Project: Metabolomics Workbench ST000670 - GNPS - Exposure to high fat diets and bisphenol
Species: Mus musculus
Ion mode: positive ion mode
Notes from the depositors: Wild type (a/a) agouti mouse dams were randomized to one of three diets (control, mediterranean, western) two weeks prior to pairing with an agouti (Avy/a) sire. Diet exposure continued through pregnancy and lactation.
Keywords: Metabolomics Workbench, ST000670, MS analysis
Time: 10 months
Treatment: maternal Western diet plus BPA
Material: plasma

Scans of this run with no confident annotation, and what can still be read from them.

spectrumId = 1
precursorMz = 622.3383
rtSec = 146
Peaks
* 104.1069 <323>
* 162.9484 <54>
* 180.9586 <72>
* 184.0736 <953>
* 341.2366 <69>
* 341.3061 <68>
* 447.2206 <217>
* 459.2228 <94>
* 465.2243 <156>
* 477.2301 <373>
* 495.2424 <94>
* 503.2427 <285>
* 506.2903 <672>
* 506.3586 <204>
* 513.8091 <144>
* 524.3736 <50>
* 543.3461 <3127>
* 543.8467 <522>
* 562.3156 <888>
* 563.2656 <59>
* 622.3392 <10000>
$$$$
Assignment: Mass differences fit C2H4O2 to 562.3156. Low-mass fragments fit 104.1069 C5H14NO+. No confident formula. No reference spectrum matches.

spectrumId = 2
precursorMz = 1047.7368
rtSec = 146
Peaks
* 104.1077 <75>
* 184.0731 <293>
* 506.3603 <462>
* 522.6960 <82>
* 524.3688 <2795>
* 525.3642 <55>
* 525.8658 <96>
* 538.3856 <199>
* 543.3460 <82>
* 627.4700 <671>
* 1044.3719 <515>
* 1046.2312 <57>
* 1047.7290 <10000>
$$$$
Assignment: Ion formula C52H109N2O14P2+; adduct and structure open.

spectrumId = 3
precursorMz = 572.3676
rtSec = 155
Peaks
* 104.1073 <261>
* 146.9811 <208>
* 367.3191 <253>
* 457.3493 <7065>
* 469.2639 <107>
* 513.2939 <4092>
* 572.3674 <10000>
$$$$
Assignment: Ion formula C28H56NNaO7P+; adduct and structure open.

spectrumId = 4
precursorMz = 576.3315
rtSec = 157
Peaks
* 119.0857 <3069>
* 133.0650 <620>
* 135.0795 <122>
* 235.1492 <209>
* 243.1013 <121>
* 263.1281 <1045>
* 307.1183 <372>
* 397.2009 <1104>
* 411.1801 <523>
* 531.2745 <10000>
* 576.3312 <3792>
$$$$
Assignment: Mass differences fit C2H7N to 531.2745. Low-mass fragments fit 119.0857 C9H11+. Ranked ion formulas (unconfirmed): C35H46NO6+ (100% of fragment height); C28H51NO9P+ (100% of fragment height). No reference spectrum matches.

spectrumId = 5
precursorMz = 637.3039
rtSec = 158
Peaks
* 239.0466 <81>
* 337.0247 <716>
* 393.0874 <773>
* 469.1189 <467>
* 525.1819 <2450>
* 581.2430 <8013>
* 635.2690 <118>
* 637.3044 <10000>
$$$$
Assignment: Best ion formula, uncertain: C33H51O8P2+. Another ion of the same compound would help confirm this.
Peak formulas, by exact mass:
- 637.3044: precursor
- 581.2430: C29H43O8P2+
- 525.1819: C25H35O8P2+
- 469.1189: C21H27O8P2+
- 393.0874: C15H23O8P2+

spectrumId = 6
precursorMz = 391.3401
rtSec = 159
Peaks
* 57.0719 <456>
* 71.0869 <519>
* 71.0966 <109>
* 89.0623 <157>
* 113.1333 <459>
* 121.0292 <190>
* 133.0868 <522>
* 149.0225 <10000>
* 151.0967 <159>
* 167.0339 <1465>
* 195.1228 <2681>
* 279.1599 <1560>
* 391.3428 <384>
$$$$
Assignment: Best ion formula, uncertain: C22H47O5+. This scan alone may not settle the call.

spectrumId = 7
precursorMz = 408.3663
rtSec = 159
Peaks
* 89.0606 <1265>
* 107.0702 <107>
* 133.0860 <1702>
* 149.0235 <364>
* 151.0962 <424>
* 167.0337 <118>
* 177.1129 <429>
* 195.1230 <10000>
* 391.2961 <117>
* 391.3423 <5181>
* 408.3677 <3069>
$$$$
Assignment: Tentatively 2-[2-[2-(2-tetradecoxyethoxy)ethoxy]ethoxy]ethanol, CCCCCCCCCCCCCCOCCOCCOCCOCCO or a related isomer (C22H46O5, [M+NH4]+). Likely class: Organooxygen compounds.
Structure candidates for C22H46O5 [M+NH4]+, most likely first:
- 2-[2-[2-(2-tetradecoxyethoxy)ethoxy]ethoxy]ethanol, CCCCCCCCCCCCCCOCCOCCOCCOCCO (51%)
- other (49%)
Peak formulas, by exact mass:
- 408.3677: precursor
- 391.3423: C22H47O5+
- 195.1230: C8H19O5+
- 151.0962: C6H15O4+

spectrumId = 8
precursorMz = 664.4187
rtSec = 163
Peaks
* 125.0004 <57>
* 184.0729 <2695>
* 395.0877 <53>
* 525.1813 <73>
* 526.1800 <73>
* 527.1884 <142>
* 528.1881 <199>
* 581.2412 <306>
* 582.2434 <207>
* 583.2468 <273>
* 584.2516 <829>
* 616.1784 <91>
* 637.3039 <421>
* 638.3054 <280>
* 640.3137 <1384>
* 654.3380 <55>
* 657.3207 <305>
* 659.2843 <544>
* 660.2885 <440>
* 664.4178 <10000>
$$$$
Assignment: Probably PS 27:1, C33H62NO10P, as [M+H]+.

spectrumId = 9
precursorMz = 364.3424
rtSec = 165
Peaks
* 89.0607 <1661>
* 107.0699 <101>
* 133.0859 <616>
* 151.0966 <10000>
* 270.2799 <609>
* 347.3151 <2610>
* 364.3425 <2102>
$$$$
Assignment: Likely 2-[2-(2-tetradecoxyethoxy)ethoxy]ethanol, CCCCCCCCCCCCCCOCCOCCOCCO or a close isomer (C20H42O4, [M+NH4]+). Likely class: Organooxygen compounds.
Structure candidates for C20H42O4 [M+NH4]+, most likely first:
- 2-[2-(2-tetradecoxyethoxy)ethoxy]ethanol, CCCCCCCCCCCCCCOCCOCCOCCO (72%)
- other (28%)
Peak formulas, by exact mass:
- 364.3425: precursor
- 347.3151: C20H43O4+
- 270.2799: C17H36NO+
- 151.0966: C6H15O4+

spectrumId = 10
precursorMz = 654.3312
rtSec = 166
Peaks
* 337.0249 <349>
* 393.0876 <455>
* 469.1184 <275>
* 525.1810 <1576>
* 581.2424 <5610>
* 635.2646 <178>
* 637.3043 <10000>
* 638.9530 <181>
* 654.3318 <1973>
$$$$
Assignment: [M+NH4]+ of C33H50O8P2; best candidate, uncertain: CC(C)(C)c1ccc(OP2(=O)OCC3(CO2)COP(=O)(Oc2ccc(C(C)(C)C)cc2C(C)(C)C)OC3)c(C(C)(C)C)c1.
Structure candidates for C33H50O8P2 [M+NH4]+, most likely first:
- CC(C)(C)c1ccc(OP2(=O)OCC3(CO2)COP(=O)(Oc2ccc(C(C)(C)C)cc2C(C)(C)C)OC3)c(C(C)(C)C)c1 (63%)
- other (37%)
Peak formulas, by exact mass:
- 654.3318: precursor
- 637.3043: C33H51O8P2+
- 581.2424: C29H43O8P2+
- 525.1810: C25H35O8P2+
- 393.0876: C15H23O8P2+

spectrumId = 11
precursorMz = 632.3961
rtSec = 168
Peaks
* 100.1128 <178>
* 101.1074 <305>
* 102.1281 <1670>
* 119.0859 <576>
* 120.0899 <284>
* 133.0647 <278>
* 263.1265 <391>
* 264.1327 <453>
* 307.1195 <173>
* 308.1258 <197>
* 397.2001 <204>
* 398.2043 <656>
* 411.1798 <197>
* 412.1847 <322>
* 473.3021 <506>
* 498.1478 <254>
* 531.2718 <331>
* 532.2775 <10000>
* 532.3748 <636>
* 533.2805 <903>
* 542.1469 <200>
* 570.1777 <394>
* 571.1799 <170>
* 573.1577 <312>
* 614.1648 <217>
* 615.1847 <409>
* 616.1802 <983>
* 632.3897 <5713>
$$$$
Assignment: Low-mass fragments fit 119.0859 C9H11+, 102.1281 C6H16N+. No confident formula. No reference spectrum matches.

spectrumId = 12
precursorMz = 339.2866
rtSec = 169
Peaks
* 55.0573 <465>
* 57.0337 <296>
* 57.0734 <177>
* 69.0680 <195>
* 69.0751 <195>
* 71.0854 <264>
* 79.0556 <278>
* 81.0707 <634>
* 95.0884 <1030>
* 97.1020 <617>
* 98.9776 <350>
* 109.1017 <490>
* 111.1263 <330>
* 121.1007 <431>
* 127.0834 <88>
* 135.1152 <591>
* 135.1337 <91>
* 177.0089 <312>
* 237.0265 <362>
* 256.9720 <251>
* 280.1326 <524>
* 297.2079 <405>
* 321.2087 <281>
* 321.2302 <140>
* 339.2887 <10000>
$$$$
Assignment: Low-mass fragments fit 109.1017 C8H13+, 97.1020 C7H13+, 81.0707 C6H9+, 71.0854 C5H11+, 57.0337 C3H5O+. No confident formula. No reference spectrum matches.

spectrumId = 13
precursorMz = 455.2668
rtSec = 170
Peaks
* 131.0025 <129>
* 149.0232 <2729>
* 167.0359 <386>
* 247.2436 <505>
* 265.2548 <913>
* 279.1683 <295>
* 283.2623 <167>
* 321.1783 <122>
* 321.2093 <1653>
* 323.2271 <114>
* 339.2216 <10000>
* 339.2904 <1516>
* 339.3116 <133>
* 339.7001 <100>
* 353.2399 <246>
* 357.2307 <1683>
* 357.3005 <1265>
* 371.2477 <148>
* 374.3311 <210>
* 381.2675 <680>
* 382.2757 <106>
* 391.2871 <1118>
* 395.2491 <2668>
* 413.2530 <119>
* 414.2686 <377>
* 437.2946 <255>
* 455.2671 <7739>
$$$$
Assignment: Ranked ion formulas (unconfirmed): C21H45O6P2+ (87% of fragment height). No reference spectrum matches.

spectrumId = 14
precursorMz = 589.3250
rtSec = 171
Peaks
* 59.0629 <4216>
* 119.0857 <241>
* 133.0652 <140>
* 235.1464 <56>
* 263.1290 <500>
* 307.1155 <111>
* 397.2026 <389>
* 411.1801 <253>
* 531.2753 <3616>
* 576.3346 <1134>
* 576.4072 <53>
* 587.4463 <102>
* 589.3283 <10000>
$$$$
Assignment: Best ion formula, uncertain: C35H45N2O6+. Another ion of the same compound would help confirm this.

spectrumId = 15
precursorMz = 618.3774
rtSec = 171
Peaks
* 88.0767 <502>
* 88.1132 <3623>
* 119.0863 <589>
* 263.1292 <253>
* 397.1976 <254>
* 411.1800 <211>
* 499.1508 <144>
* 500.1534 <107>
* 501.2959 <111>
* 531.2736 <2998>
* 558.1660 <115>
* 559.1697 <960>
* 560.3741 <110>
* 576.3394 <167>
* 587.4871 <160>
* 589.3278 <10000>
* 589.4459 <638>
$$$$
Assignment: Low-mass fragments fit 119.0863 C9H11+, 88.1132 C5H14N+, 88.0767 C4H10NO+. No confident formula. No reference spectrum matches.

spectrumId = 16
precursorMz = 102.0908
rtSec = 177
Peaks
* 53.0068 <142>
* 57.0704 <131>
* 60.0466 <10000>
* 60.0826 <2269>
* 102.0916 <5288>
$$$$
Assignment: Best ion formula, uncertain: C5H12NO+.

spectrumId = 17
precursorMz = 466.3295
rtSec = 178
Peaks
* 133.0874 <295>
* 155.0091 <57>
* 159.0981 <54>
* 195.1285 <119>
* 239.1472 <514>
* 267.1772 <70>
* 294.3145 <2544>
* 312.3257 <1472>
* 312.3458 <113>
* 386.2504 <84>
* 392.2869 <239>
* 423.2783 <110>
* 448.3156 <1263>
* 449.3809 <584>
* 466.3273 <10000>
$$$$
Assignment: Best ion formula, uncertain: C23H49NO6P+. The call may need more than this one scan.
Peak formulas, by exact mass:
- 466.3273: precursor
- 312.3257: C20H42NO+
- 294.3145: C20H40N+

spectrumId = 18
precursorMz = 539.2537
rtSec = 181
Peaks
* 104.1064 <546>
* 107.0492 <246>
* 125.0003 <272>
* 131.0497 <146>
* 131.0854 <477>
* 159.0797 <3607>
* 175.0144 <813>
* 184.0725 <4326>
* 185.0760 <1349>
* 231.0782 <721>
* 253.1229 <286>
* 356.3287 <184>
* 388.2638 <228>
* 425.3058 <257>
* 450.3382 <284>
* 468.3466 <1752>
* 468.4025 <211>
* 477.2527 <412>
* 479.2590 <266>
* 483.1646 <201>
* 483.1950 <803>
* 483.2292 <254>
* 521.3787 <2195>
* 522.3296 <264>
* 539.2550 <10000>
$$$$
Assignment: Low-mass fragments fit 131.0854 C10H11+, 104.1064 C5H14NO+. No confident formula. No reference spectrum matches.

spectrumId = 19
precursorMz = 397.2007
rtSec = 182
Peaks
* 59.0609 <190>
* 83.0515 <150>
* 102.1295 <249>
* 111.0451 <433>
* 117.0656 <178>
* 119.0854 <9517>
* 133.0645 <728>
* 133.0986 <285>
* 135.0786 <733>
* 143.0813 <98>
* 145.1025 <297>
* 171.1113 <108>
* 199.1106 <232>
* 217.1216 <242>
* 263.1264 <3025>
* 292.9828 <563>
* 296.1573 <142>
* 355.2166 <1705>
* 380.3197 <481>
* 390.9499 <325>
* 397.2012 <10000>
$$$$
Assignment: Ion formula C24H29O5+; adduct and structure open.
Structure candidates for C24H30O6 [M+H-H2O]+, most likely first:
- Dimethyldibenzylidene sorbitol, Cc1ccc(C2OC3COC(c4ccc(C)c(C)c4)OC3C(C(O)CO)O2)cc1C (21%)
- Cc1ccc(C)c(C2OC3COC(c4cc(C)ccc4C)OC3C(C(O)CO)O2)c1 (4%)
- other (75%)
Peak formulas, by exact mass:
- 397.2012: precursor
- 263.1264: C15H19O4+
- 133.0645: C9H9O+
- 119.0854: C9H11+
- 111.0451: C6H7O2+
